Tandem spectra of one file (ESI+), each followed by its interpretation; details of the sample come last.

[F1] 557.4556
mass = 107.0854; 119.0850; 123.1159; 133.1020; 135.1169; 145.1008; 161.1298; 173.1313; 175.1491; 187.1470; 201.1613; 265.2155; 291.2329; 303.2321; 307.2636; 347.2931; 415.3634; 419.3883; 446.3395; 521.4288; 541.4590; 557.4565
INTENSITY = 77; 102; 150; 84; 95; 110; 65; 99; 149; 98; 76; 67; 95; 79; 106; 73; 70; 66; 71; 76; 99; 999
annotation = C8H11+; C9H11+; C9H15+; C10H13+; C10H15+; C11H13+; -; C13H17+; -; C14H19+; -; C17H29O2+; -; C20H31O2+; C20H35O2+; C23H39O2+; -; C28H51O2+; C28H46O4+•; -; -; precursor
Interpretation: Best ion formula, uncertain: C36H61O4+. It comes off at 9.6 min.

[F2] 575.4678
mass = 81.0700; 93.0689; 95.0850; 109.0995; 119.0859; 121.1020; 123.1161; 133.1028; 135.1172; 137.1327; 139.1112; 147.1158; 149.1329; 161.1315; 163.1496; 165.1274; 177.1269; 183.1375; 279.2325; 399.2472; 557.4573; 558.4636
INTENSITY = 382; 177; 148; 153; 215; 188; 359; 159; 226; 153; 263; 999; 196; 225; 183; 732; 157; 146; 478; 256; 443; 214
annotation = C6H9+; C7H9+; C7H11+; -; C9H11+; C9H13+; C9H15+; -; C10H15+; C10H17+; C9H15O+; C11H15+; C11H17+; C12H17+; -; C11H17O+; C12H17O+; C11H19O2+; C18H31O2+; -; C36H61O4+ (loss of H2O); -
Interpretation: Best ion formula, uncertain: C36H63O5+. It comes off at 9.2 min.

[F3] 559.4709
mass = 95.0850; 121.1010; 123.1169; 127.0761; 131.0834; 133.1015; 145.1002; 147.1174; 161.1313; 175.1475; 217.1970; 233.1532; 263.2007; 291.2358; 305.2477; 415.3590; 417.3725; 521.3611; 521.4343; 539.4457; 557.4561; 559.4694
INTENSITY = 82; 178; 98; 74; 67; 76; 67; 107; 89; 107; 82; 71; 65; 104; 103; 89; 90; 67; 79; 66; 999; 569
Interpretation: Best ion formula, uncertain: C36H63O4+. It comes off at 9.5 min.

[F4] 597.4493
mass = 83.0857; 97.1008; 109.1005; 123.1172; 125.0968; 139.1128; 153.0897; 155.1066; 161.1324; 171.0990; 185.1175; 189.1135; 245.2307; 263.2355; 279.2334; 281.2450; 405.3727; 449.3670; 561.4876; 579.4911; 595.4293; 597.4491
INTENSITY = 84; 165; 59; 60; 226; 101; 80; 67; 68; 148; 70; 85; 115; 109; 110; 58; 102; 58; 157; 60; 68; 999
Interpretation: By mass alone: 161.1324 C12H17+, 155.1066 C9H15O2+, 123.1172 C9H15+, 109.1005 C8H13+, 97.1008 C7H13+, 83.0857 C6H11+. It comes off at 9.9 min.

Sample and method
Species: Homo sapiens
Mass spectrometer: maXis
Clinical group: depression
Extract: ethanol-water (9:1)
Material: blood plasma
Method: C18 reverse phase, positive ESI, Bruker maXis Impact HD
Data set: U19 - HNRC Plasma HIV and Depression - Updated Project - ReDU
MassIVE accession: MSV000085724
